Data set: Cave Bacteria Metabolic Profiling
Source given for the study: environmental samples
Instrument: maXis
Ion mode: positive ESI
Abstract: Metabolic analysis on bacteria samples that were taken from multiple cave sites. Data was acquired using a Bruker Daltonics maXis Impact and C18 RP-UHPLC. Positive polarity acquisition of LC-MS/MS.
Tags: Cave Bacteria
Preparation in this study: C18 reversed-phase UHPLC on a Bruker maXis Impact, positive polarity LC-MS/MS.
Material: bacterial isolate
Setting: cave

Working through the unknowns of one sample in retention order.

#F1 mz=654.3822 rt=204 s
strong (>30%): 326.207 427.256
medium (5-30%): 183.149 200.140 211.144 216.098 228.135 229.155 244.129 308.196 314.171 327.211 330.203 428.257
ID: Tentatively CCC(C)C(NC(=O)C(N)CC(N)=O)C(=O)N1CCCC1C(=O)N1CCCC1C(=O)NC(CC(C)C)C(=O)NC(C(=O)O)C(C)O or a related isomer (C30H51N7O9, [M+H]+). Class: Polypeptides. A better scan would help confirm this.
Annotated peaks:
- 183.149 C10H19N2O+
- 200.140 C9H18N3O2+
- 211.144 C11H19N2O2+
- 228.135 C10H18N3O3+
- 229.155 C11H21N2O3+
Chance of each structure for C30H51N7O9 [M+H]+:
- 0.30 CCC(C)C(NC(=O)C(N)CC(N)=O)C(=O)N1CCCC1C(=O)N1CCCC1C(=O)NC(CC(C)C)C(=O)NC(C(=O)O)C(C)O
- 0.05 CC(C)CC(NC(=O)C1CCCN1C(=O)C1CCCN1C(=O)C(CC(C)C)NC(=O)C(N)CC(N)=O)C(=O)NC(C(=O)O)C(C)O
- 0.65 other

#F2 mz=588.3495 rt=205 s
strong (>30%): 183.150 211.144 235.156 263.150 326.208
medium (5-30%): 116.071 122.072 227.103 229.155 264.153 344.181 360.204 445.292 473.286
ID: Tentative composition C29H46N7O6+. A better scan would help confirm this.
Annotated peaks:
- 116.071 C5H10NO2+
- 122.072 C6H8N3+
- 183.150 C10H19N2O+
- 211.144 C11H19N2O2+
- 229.155 C11H21N2O3+
- 360.204 C18H26N5O3+

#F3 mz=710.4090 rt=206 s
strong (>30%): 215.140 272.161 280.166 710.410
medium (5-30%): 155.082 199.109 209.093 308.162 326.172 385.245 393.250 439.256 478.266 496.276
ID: Tentatively CC(C)CC(NC(=O)C(NC(=O)C1CCCN1C(=O)C(N)CCC(=O)O)C(C)C)C(=O)NCC(=O)N1CCCC1C(=O)NC(C(=O)O)C(C)C or a related isomer (C33H55N7O10, [M+H]+). Class: Polypeptides.
Annotated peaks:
- 155.082 C7H11N2O2+
- 199.109 C9H15N2O3+
- 209.093 C10H13N2O3+
- 215.140 C10H19N2O3+
- 280.166 C14H22N3O3+
- 710.410 C33H56N7O10+ precursor
Chance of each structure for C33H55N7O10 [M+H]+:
- 0.66 CC(C)CC(NC(=O)C(NC(=O)C1CCCN1C(=O)C(N)CCC(=O)O)C(C)C)C(=O)NCC(=O)N1CCCC1C(=O)NC(C(=O)O)C(C)C
- 0.34 other

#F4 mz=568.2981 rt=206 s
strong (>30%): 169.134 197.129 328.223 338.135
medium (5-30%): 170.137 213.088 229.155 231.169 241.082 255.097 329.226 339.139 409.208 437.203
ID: C26H42N5O9+; most likely C26H41N5O9 as [M+H]+. No structure assigned. Class: Polypeptides.
Annotated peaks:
- 169.134 C9H17N2O+
- 197.129 C10H17N2O2+
- 213.088 C9H13N2O4+
- 229.155 C11H21N2O3+
- 231.169 C11H23N2O3+
- 241.082 C10H13N2O5+
- 255.097 C11H15N2O5+

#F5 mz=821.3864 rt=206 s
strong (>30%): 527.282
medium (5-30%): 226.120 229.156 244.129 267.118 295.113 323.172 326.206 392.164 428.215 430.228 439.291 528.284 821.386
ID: C37H57N8O11S+; most likely C37H56N8O11S as [M+H]+. No structure assigned.
Annotated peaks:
- 229.156 C11H21N2O3+
- 821.386 C37H57N8O11S+ precursor
Chance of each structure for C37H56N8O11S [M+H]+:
- 0.14 CC(C)C(NC(=O)C(CO)NC(=O)C(CCC(N)=O)NC(=O)C1CCCN1C(=O)C1CCCN1C(=O)C(Cc1ccccc1)NC(=O)C(N)CCS(C)=O)C(=O)O (in silico)
- 0.86 other

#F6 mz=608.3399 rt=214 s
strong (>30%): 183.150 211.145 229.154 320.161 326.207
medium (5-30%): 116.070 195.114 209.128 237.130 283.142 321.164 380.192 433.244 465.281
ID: C28H46N7O8+; most likely C28H45N7O8 as [M+H]+. No structure assigned.
Annotated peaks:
- 116.070 C5H10NO2+
- 183.150 C10H19N2O+
- 195.114 C10H15N2O2+
- 209.128 C11H17N2O2+
- 211.145 C11H19N2O2+
- 229.154 C11H21N2O3+

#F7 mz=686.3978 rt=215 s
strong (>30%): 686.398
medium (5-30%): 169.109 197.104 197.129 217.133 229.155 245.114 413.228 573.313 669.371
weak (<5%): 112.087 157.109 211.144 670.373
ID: Tentatively CCC(C)C(NC(=O)C1CCCN1C(=O)C(Cc1ccccc1)NC(=O)C1CCCN1C(=O)CNC(=O)C(N)CCCNC(=N)N)C(=O)O or a related isomer (C33H51N9O7, [M+H]+). Class: Polypeptides.
Annotated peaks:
- 112.087 C5H10N3+
- 157.109 C6H13N4O+
- 169.109 C7H13N4O+
- 197.129 C10H17N2O2+
- 217.133 C13H17N2O+
- 669.371 C33H49N8O7+
- 686.398 C33H52N9O7+ precursor
Chance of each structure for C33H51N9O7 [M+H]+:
- 0.36 CCC(C)C(NC(=O)C1CCCN1C(=O)C(Cc1ccccc1)NC(=O)C1CCCN1C(=O)CNC(=O)C(N)CCCNC(=N)N)C(=O)O
- 0.64 other

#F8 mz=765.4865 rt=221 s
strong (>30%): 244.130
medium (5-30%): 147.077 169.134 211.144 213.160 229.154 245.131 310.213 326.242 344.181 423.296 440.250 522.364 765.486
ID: C37H65N8O9+; most likely C37H64N8O9 as [M+H]+. No structure assigned.
Annotated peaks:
- 147.077 C5H11N2O3+
- 169.134 C9H17N2O+
- 310.213 C16H28N3O3+
- 765.486 C37H65N8O9+ precursor

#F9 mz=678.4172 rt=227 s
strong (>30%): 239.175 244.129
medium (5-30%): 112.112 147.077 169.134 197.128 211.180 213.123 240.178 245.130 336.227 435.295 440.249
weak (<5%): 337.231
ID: Tentative composition C33H56N7O8+.
Annotated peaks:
- 112.112 C7H14N+
- 147.077 C5H11N2O3+
- 169.134 C9H17N2O+
- 197.128 C10H17N2O2+
- 211.180 C12H23N2O+
- 213.123 C10H17N2O3+
- 239.175 C13H23N2O2+

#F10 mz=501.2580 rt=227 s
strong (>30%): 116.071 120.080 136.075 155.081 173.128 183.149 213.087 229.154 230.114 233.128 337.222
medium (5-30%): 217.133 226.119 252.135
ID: Small ions: 116.071 C5H10NO2+. Formula: undetermined. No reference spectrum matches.

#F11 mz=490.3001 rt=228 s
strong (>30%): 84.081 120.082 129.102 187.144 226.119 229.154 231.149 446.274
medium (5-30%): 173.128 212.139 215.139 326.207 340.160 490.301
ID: Tentative composition C25H40N5O5+. This ion alone may not settle the call.
Annotated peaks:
- 84.081 C5H10N+
- 120.082 C8H10N+
- 129.102 C6H13N2O+
- 173.128 C8H17N2O2+
- 187.144 C9H19N2O2+
- 212.139 C10H18N3O2+
- 215.139 C10H19N2O3+
- 226.119 C10H16N3O3+
- 229.154 C11H21N2O3+
- 231.149 C14H19N2O+
- 326.207 C16H28N3O4+
- 340.160 C14H22N5O5+
- 446.274 C23H36N5O4+
- 490.301 C25H40N5O5+ precursor

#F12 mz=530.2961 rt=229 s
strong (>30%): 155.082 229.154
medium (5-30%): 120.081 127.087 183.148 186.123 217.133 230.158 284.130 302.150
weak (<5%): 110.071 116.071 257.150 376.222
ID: Tentatively CCC(C)C(NC(=O)C1CCCN1C(=O)C(Cc1ccccc1)NC(=O)C1CCCN1C(=O)CN)C(=O)O or a related isomer (C27H39N5O6, [M+H]+). Class: Polypeptides.
Annotated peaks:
- 116.071 C5H10NO2+
- 120.081 C8H10N+
- 127.087 C6H11N2O+
- 155.082 C7H11N2O2+
- 186.123 C8H16N3O2+
- 217.133 C13H17N2O+
- 229.154 C11H21N2O3+
- 257.150 C12H21N2O4+
- 284.130 C17H18NO3+
- 302.150 C16H20N3O3+
Chance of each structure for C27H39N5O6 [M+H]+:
- 0.29 CCC(C)C(NC(=O)C1CCCN1C(=O)C(Cc1ccccc1)NC(=O)C1CCCN1C(=O)CN)C(=O)O
- 0.17 CC(C)CC(NC(=O)C1CCCN1C(=O)C(Cc1ccccc1)NC(=O)C1CCCN1C(=O)CN)C(=O)O
- 0.54 other

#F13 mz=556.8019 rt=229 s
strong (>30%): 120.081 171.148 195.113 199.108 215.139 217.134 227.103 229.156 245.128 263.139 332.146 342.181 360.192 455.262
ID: Formula: undetermined. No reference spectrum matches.

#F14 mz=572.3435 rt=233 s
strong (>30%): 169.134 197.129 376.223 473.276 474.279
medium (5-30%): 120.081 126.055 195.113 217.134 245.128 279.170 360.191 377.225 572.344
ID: Tentatively CC(C)CC(NC(=O)C(Cc1ccccc1)NC(=O)C1CCCN1C(=O)C1CCCN1C(=O)C(N)C(C)C)C(=O)O or a related isomer (C30H45N5O6, [M+H]+). Class: Polypeptides.
Annotated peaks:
- 120.081 C8H10N+
- 126.055 C6H8NO2+
- 169.134 C9H17N2O+
- 195.113 C10H15N2O2+
- 197.129 C10H17N2O2+
- 217.134 C13H17N2O+
- 245.128 C14H17N2O2+
- 279.170 C15H23N2O3+
- 473.276 C25H37N4O5+
- 572.344 C30H46N5O6+ precursor
Chance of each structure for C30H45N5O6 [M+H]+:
- 0.55 CC(C)CC(NC(=O)C(Cc1ccccc1)NC(=O)C1CCCN1C(=O)C1CCCN1C(=O)C(N)C(C)C)C(=O)O
- 0.05 CCC(C)C(NC(=O)C(Cc1ccccc1)NC(=O)C1CCCN1C(=O)C1CCCN1C(=O)C(N)C(C)C)C(=O)O (in silico)
- 0.40 other

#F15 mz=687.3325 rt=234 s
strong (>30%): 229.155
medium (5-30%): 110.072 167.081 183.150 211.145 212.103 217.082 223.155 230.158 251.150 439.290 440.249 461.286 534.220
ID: Formula: undetermined. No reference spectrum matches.

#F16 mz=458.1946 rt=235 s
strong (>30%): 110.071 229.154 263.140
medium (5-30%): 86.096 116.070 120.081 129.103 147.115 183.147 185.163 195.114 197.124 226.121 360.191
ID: Small ions: 116.070 C5H10NO2+, 86.096 C5H12N+. Commonly read as 86.096 (leucine or isoleucine immonium), though other structures fit. Formula: undetermined. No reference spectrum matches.

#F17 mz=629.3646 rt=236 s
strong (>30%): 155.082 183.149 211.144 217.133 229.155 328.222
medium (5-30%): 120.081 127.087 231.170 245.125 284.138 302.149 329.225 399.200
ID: Tentatively CCC(C)C(NC(=O)C1CCCN1C(=O)C(Cc1ccccc1)NC(=O)C1CCCN1C(=O)CN)C(=O)NC(C(=O)O)C(C)C or a related isomer (C32H48N6O7, [M+H]+). Class: Polypeptides.
Annotated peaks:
- 120.081 C8H10N+
- 127.087 C6H11N2O+
- 155.082 C7H11N2O2+
- 183.149 C10H19N2O+
- 211.144 C11H19N2O2+
- 217.133 C13H17N2O+
- 229.155 C11H21N2O3+
- 231.170 C11H23N2O3+
- 245.125 C9H17N4O4+
Chance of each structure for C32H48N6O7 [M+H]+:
- 0.42 CCC(C)C(NC(=O)C1CCCN1C(=O)C(Cc1ccccc1)NC(=O)C1CCCN1C(=O)CN)C(=O)NC(C(=O)O)C(C)C
- 0.07 CC(C)CC(NC(=O)C1CCCN1C(=O)C(Cc1ccccc1)NC(=O)C1CCCN1C(=O)CN)C(=O)NC(C(=O)O)C(C)C (in silico)
- 0.51 other

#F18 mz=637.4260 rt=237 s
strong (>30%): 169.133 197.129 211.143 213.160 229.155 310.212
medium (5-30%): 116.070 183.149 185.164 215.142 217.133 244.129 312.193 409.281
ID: C32H57N6O7+; most likely C32H56N6O7 as [M+H]+. No structure assigned.
Annotated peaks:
- 116.070 C5H10NO2+
- 169.133 C9H17N2O+
- 183.149 C10H19N2O+
- 185.164 C10H21N2O+
- 197.129 C10H17N2O2+
- 211.143 C11H19N2O2+
- 213.160 C11H21N2O2+
- 217.133 C13H17N2O+
- 229.155 C11H21N2O3+
- 244.129 C10H18N3O4+

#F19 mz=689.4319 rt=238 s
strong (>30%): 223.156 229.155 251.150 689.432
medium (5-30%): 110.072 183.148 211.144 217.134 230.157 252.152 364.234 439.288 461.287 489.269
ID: C34H57N8O7+; most likely C34H56N8O7 as [M+H]+. No structure assigned.
Annotated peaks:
- 110.072 C5H8N3+
- 211.144 C11H19N2O2+
- 217.134 C13H17N2O+
- 689.432 C34H57N8O7+ precursor
Chance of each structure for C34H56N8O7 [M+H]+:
- 0.28 CC(C)CC(NC(=O)C1CCCN1C(=O)C(CC(C)C)NC(=O)C1CCCN1C(=O)C(CC(C)C)NC(=O)C(N)Cc1cnc[nH]1)C(=O)O
- 0.72 other

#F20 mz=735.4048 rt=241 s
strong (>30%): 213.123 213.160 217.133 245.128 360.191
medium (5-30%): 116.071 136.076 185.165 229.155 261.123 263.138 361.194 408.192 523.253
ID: Tentatively CC(C)CC(N)C(=O)NC(C(=O)NC(Cc1ccc(O)cc1)C(=O)N1CCCC1C(=O)NC(Cc1ccccc1)C(=O)N1CCCC1C(=O)O)C(C)C or a related isomer (C39H54N6O8, [M+H]+). Class: Polypeptides.
Annotated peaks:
- 116.071 C5H10NO2+
- 136.076 C8H10NO+
- 185.165 C10H21N2O+
- 213.123 C10H17N2O3+
- 213.160 C11H21N2O2+
- 217.133 C13H17N2O+
- 229.155 C11H21N2O3+
- 245.128 C14H17N2O2+
- 261.123 C14H17N2O3+
Chance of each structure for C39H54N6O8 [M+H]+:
- 0.38 CC(C)CC(N)C(=O)NC(C(=O)NC(Cc1ccc(O)cc1)C(=O)N1CCCC1C(=O)NC(Cc1ccccc1)C(=O)N1CCCC1C(=O)O)C(C)C
- 0.03 CCC(C)C(NC(=O)C(N)C(C)C)C(=O)NC(Cc1ccc(O)cc1)C(=O)N1CCCC1C(=O)NC(Cc1ccccc1)C(=O)N1CCCC1C(=O)O (in silico)
- 0.59 other

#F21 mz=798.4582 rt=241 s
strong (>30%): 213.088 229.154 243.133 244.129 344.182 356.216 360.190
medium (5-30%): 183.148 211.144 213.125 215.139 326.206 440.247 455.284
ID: C37H64N7O12+; most likely C37H63N7O12 as [M+H]+. No structure assigned.
Annotated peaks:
- 211.144 C11H19N2O2+
- 213.125 C10H17N2O3+
- 215.139 C10H19N2O3+
- 229.154 C11H21N2O3+

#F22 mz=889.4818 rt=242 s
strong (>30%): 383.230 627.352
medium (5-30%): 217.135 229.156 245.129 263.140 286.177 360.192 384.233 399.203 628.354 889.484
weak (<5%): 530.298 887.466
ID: Tentatively CCC(C)C(NC(=O)C1CCCN1C(=O)CNC(=O)C1CCCN1C(=O)C(Cc1ccccc1)NC(=O)C1CCCN1C(=O)C(Cc1ccc(O)cc1)NC(=O)C(N)C(C)C)C(=O)O or a related isomer (C46H64N8O10, [M+H]+). Class: Carboxylic acids and derivatives.
Annotated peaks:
- 217.135 C13H17N2O+
- 229.156 C11H21N2O3+
- 263.140 C14H19N2O3+
- 889.484 C46H65N8O10+ precursor
Chance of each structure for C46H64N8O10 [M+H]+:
- 0.38 CCC(C)C(NC(=O)C1CCCN1C(=O)CNC(=O)C1CCCN1C(=O)C(Cc1ccccc1)NC(=O)C1CCCN1C(=O)C(Cc1ccc(O)cc1)NC(=O)C(N)C(C)C)C(=O)O
- 0.62 other

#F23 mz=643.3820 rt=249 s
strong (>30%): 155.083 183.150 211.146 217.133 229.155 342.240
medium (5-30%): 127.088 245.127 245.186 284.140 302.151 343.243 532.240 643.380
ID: C33H51N6O7+; most likely C33H50N6O7 as [M+H]+. No structure assigned. Class: Polypeptides.
Annotated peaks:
- 127.088 C6H11N2O+
- 155.083 C7H11N2O2+
- 183.150 C10H19N2O+
- 217.133 C13H17N2O+
- 229.155 C11H21N2O3+
- 245.186 C12H25N2O3+
- 643.380 C33H51N6O7+ precursor
Chance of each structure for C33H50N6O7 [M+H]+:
- 0.14 CCC(C)C(NC(=O)C1CCCN1C(=O)C(Cc1ccccc1)NC(=O)C1CCCN1C(=O)CN)C(=O)NC(CC(C)C)C(=O)O
- 0.09 CCC(C)C(NC(=O)C(NC(=O)C1CCCN1C(=O)C(Cc1ccccc1)NC(=O)C1CCCN1C(=O)CN)C(C)CC)C(=O)O
- 0.04 CC(C)CC(NC(=O)C(CC(C)C)NC(=O)C1CCCN1C(=O)C(Cc1ccccc1)NC(=O)C1CCCN1C(=O)CN)C(=O)O (in silico)
- 0.73 other

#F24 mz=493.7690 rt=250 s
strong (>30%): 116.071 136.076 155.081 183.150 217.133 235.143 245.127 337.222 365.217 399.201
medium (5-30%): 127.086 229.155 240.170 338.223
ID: Small ions: 116.071 C5H10NO2+. Formula: undetermined. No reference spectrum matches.

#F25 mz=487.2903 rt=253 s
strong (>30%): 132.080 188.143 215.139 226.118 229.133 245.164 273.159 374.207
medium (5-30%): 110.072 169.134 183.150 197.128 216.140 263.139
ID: C26H39N4O5+; most likely C26H38N4O5 as [M+H]+. No structure assigned.
Annotated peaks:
- 110.072 C5H8N3+
- 132.080 C9H10N+
- 169.134 C9H17N2O+
- 183.150 C10H19N2O+
- 188.143 C13H18N+
- 197.128 C10H17N2O2+
- 215.139 C10H19N2O3+
- 226.118 C10H16N3O3+
- 229.133 C14H17N2O+
- 263.139 C14H19N2O3+
- 374.207 C20H28N3O4+

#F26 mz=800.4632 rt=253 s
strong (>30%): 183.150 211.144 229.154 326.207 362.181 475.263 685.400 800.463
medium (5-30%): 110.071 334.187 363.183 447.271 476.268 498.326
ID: Tentative composition C39H62N9O9+.
Annotated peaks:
- 110.071 C5H8N3+
- 183.150 C10H19N2O+
- 800.463 C39H62N9O9+ precursor

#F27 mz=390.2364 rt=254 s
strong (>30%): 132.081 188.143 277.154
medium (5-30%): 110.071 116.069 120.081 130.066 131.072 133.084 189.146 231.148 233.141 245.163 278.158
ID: Tentative composition C21H32N3O4+.
Annotated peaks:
- 110.071 C5H8N3+
- 116.069 C5H10NO2+
- 120.081 C8H10N+
- 130.066 C9H8N+
- 131.072 C6H11O3+
- 132.081 C9H10N+
- 188.143 C13H18N+
- 231.148 C14H19N2O+
- 245.163 C15H21N2O+
- 277.154 C15H21N2O3+

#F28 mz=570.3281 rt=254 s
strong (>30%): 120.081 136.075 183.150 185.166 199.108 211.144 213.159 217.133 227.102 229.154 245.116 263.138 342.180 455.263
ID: C30H44N5O6+; most likely C30H43N5O6 as [M+H]+. No structure assigned. Class: Polypeptides. A better scan would help confirm this.
Annotated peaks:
- 120.081 C8H10N+
- 136.075 C8H10NO+
- 183.150 C10H19N2O+
- 185.166 C10H21N2O+
- 199.108 C9H15N2O3+
- 211.144 C11H19N2O2+
- 213.159 C11H21N2O2+
- 217.133 C13H17N2O+
- 227.102 C10H15N2O4+
- 229.154 C11H21N2O3+
- 245.116 C15H17O3+
- 455.263 C25H35N4O4+

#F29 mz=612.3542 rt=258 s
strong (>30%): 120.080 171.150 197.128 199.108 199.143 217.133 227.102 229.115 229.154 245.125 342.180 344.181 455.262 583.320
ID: Formula: undetermined. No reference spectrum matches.
